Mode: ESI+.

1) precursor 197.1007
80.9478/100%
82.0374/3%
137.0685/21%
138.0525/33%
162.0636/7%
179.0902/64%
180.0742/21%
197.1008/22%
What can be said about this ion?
[M+Na]+ of C6H14N4O2, probably Arginine, NC(N)=NCCCC(N)C(=O)O. Class: Carboxylic acids and derivatives. Retention 1.5 min.
Chance of each structure for C6H14N4O2 [M+Na]+: Arginine, NC(N)=NCCCC(N)C(=O)O, p=0.76; other, p=0.24
Peak assignments: 137.0685 C5H10N2NaO+; 138.0525 C5H9NNaO2+; 179.0902 C6H12N4NaO+; 180.0742 C6H11N3NaO2+; 197.1008 C6H14N4NaO2+ (precursor)

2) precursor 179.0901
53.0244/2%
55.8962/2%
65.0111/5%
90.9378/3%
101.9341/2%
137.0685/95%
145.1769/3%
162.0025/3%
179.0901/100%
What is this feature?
Tentative composition C6H12N4NaO+. Retention 1.5 min.
Peak assignments: 137.0685 C5H10N2NaO+; 179.0901 C6H12N4NaO+ (precursor)

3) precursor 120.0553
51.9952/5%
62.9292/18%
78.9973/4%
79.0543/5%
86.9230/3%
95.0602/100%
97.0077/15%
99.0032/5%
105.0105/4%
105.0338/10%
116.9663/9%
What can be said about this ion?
Tentative composition C6H6N3+. Some main peaks are unassigned, so the spectrum may be mixed. Retention 2.3 min.

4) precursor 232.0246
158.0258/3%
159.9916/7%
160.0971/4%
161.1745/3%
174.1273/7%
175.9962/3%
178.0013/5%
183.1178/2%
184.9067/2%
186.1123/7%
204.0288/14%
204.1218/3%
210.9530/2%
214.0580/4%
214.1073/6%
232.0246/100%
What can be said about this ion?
The ion is C6H11NNaO5S+. This ion alone may not settle the call. Retention 2.7 min.

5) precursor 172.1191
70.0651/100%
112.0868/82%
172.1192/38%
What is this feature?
Ion C6H14N5O+, likely [M+H]+ of C6H13N5O; structure open. Retention 3.6 min.
Peak assignments: 70.0651 C4H8N+; 112.0868 C5H10N3+; 172.1192 C6H14N5O+ (precursor)

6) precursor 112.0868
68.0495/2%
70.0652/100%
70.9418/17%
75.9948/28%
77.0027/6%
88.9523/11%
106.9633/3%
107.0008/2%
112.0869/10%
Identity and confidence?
Ion C5H10N3+, likely [M+H]+ of C5H9N3; structure open. Retention 3.7 min.
Chance of each structure for C5H9N3 [M+H]+: 2,5-dihydropyrrole-1-carboximidamide, N=C(N)N1CC=CC1, p=0.12; pyrrolidin-2-ylcyanamide, N#CNC1CCCN1, p=0.12; other, p=0.76
Peak assignments: 70.0652 C4H8N+; 112.0869 C5H10N3+ (precursor)

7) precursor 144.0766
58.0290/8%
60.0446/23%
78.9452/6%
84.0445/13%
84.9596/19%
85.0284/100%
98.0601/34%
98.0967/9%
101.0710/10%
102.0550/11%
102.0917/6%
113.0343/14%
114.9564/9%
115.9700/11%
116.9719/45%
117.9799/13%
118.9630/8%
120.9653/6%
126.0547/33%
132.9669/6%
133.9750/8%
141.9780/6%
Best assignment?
Tentative composition C5H10N3O2+. Retention 5.0 min.
Peak assignments: 58.0290 C2H4NO+; 60.0446 C2H6NO+; 84.0445 C4H6NO+; 85.0284 C4H5O2+; 101.0710 C4H9N2O+; 102.0550 C4H8NO2+; 113.0343 C4H5N2O2+

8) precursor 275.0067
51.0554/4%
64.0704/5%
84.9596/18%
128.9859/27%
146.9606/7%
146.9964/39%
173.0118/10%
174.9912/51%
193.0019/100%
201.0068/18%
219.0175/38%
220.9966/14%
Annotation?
Likely metal adduct ion. Retention 6.2 min.

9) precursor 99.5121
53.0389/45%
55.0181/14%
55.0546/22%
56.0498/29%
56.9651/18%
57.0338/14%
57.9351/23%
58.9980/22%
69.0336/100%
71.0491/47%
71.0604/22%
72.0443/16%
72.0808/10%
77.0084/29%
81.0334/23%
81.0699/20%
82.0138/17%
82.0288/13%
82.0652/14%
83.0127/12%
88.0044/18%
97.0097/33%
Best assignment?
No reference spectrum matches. No confident formula. Retention 6.3 min.

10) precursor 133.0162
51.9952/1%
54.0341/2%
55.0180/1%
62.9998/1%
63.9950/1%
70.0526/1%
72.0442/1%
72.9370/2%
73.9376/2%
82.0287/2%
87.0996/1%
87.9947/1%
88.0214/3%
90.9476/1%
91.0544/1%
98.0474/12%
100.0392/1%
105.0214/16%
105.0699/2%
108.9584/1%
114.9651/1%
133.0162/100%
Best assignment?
Tentative composition C4H6ClN2O+. Retention 6.5 min.
Chance of each structure for C4H5ClN2O [M+H]+: 2-chloro-5-methyl-4H-pyrazol-3-one, CC1=NN(Cl)C(=O)C1, p=0.20; 1-chloro-5-iminopyrrolidin-2-one, N=C1CCC(=O)N1Cl, p=0.15; other, p=0.65
Peak assignments: 54.0341 C3H4N+; 55.0180 C3H3O+; 63.9950 CH3ClN+; 72.0442 C3H6NO+; 82.0287 C4H4NO+; 87.9947 C3H3ClN+; 105.0214 C3H6ClN2+; 133.0162 C4H6ClN2O+ (precursor)

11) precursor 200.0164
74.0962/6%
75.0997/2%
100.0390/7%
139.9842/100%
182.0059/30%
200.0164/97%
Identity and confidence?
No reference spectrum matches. No confident formula. Mass differences fit H2O to 182.0059. Small ions: 100.0390 C4H6NO2+. Retention 7.3 min.

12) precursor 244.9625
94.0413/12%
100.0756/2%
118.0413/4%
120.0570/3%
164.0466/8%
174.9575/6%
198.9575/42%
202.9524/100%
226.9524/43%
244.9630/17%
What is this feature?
Likely inorganic or metal-containing ion. Retention 7.4 min.

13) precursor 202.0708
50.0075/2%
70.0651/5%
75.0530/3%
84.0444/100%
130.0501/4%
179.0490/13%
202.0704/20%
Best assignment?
Ion C8H12NO5+, likely [M+H]+ of C8H11NO5; structure open. Retention 7.7 min.
Peak assignments: 70.0651 C4H8N+; 84.0444 C4H6NO+; 130.0501 C5H8NO3+; 202.0704 C8H12NO5+ (precursor)

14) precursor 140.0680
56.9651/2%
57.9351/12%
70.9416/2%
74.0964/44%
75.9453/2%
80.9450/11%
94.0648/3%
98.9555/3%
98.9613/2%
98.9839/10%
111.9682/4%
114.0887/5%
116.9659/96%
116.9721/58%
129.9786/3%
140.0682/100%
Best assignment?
The ion is C5H11NNaO2+. This ion alone may not settle the call. Some main peaks are unassigned, so the spectrum may be mixed. Retention 8.3 min.

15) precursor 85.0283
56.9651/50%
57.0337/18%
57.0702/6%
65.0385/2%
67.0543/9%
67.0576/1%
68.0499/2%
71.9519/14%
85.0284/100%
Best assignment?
Ion C4H5O2+, likely [M+H]+ of C4H4O2; structure open. Retention 8.3 min.

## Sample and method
Sample origin: Homo sapiens
Sample metadata: material: serum; method: LC-MS/MS positive, data-dependent MS2 setting IE0
Dataset: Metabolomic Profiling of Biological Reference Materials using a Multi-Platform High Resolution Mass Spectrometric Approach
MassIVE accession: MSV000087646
